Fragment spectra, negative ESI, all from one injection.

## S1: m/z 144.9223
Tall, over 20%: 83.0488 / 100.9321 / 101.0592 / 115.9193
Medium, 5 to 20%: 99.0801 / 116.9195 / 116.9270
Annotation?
Likely inorganic or metal-containing ion. Observed at 1625 s. Collision energy 21.5.

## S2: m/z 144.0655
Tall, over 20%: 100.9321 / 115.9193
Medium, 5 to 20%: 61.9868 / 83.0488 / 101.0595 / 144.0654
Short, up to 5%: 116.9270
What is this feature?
Likely inorganic or metal-containing ion. Observed at 1621 s. Collision energy 21.5.

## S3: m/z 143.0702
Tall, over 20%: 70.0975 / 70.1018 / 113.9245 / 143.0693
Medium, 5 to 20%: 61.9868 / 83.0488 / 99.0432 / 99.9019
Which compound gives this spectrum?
Likely inorganic or metal-containing ion. A better scan would help confirm this. The spectrum may be mixed. Observed at 1626 s. Collision energy 21.5.

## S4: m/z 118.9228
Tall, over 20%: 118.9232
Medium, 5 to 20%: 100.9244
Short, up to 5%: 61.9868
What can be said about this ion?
Likely inorganic or metal-containing ion. A better scan would help confirm this. The spectrum may be mixed. Observed at 1623 s. Collision energy 21.5.

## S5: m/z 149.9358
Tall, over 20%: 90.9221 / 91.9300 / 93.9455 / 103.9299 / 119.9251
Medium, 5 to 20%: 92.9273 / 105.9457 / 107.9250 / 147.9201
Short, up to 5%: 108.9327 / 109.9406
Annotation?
Likely inorganic or metal-containing ion. Observed at 1620 s. Collision energy 21.5.

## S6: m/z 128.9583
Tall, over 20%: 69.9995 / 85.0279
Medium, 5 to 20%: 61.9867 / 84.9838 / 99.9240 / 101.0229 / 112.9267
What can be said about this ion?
Likely inorganic or metal-containing ion. A better scan would help confirm this. The spectrum may be mixed. Observed at 1626 s. Collision energy 21.5.

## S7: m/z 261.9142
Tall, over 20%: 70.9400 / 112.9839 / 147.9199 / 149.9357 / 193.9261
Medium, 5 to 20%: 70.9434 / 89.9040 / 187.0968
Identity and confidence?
Likely inorganic or metal-containing ion. Observed at 1626 s. Collision energy 21.5.

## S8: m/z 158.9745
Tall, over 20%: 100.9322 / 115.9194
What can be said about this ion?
Likely inorganic or metal-containing ion. Observed at 1622 s. Collision energy 21.5.

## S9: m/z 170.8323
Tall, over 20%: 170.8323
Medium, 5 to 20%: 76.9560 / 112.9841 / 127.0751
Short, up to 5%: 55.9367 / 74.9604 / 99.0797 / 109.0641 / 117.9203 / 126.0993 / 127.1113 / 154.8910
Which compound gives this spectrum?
Likely inorganic or metal-containing ion. Observed at 1625 s. Collision energy 21.5.

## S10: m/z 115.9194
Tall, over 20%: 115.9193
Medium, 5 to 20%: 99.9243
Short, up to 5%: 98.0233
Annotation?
Likely inorganic or metal-containing ion. Observed at 1623 s. Collision energy 21.5.

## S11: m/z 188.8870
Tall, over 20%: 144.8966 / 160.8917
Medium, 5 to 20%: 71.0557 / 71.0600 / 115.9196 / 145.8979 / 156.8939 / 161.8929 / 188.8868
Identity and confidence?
Likely inorganic or metal-containing ion. Observed at 1622 s. Collision energy 21.5.

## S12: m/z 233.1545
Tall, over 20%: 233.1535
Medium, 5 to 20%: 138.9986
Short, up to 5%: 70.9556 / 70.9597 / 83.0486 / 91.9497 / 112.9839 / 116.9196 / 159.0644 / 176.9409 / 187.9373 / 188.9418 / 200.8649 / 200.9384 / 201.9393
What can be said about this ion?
Best ion formula, uncertain: C15H21O2-. This ion alone may not settle the call. Observed at 1627 s. Collision energy 21.5.

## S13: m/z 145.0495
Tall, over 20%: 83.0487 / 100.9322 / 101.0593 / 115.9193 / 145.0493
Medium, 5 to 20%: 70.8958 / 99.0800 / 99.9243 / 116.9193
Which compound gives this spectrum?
Likely inorganic or metal-containing ion. The spectrum may be mixed. Observed at 1624 s. Collision energy 21.5.

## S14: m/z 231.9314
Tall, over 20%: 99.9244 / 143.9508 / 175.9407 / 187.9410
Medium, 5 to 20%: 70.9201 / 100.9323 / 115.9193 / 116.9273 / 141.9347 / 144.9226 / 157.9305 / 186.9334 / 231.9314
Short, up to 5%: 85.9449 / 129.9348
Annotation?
Likely inorganic or metal-containing ion. Observed at 1624 s. Collision energy 21.5.

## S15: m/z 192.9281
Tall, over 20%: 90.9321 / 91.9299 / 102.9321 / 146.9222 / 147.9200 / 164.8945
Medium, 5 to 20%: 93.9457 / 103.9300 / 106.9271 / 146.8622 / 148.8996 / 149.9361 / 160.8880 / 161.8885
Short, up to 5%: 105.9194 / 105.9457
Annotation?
Likely inorganic or metal-containing ion. Observed at 1627 s. Collision energy 21.5.

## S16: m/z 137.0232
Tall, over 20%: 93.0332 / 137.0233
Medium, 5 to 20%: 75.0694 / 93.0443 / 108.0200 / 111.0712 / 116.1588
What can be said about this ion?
Likely inorganic or metal-containing ion. A better scan would help confirm this. Observed at 1625 s. Collision energy 21.5.

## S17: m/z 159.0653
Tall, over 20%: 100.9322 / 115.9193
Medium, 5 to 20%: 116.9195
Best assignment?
Likely inorganic or metal-containing ion. The spectrum may be mixed. Observed at 1622 s. Collision energy 21.5.

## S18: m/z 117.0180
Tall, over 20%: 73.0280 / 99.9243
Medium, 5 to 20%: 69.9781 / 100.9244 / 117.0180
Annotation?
Likely inorganic or metal-containing ion. The spectrum may be mixed. Observed at 1621 s. Collision energy 21.5.

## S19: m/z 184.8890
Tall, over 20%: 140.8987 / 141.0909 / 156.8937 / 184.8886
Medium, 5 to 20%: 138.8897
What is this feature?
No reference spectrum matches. Formula: undetermined. Neutral losses: CO to 156.8937, CO2 to 140.8987. Observed at 1625 s. Collision energy 21.5.

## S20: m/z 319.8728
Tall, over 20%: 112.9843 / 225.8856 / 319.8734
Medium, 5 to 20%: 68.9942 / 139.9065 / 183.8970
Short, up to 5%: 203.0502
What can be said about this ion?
Likely inorganic or metal-containing ion. Observed at 1622 s. Collision energy 21.5.

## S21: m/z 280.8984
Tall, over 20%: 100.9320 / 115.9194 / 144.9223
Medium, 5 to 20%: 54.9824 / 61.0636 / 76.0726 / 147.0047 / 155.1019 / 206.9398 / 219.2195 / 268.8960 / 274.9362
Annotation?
Likely inorganic or metal-containing ion. Observed at 1624 s. Collision energy 21.5.

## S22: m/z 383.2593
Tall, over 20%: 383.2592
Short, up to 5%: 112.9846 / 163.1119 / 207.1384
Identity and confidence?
Likely formula C25H36O3 ([M-H]-, ion C25H35O3-). A better scan would help confirm this. Observed at 1625 s. Collision energy 21.5.
Assigned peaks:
163.1119 C11H15O-
207.1384 C13H19O2-
383.2592 C25H35O3- precursor

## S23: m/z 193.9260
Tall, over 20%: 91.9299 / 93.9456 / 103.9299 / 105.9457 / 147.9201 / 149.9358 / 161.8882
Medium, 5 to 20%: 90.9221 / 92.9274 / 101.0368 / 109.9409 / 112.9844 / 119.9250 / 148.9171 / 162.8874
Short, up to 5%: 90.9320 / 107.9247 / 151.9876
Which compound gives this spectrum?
Likely inorganic or metal-containing ion. Observed at 1627 s. Collision energy 21.5.

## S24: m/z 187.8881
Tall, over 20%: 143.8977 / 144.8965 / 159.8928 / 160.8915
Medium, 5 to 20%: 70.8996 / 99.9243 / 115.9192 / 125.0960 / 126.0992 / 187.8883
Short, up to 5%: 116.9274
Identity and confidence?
Likely inorganic or metal-containing ion. Observed at 1624 s. Collision energy 21.5.

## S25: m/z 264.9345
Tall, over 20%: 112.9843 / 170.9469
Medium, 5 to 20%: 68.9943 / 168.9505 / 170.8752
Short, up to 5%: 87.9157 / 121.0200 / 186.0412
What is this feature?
Likely inorganic or metal-containing ion. Observed at 1621 s. Collision energy 21.5.

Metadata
Sample origin: Solanum lycopersicum
Mass spectrometer: Thermo Q Exactive Plus Orbitrap
Material: roots
Strain: Moneymaker
Extract: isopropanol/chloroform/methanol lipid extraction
Method: C30 reversed phase, negative mode
Treatment: hypoxia (48 h waterlogging)
Project: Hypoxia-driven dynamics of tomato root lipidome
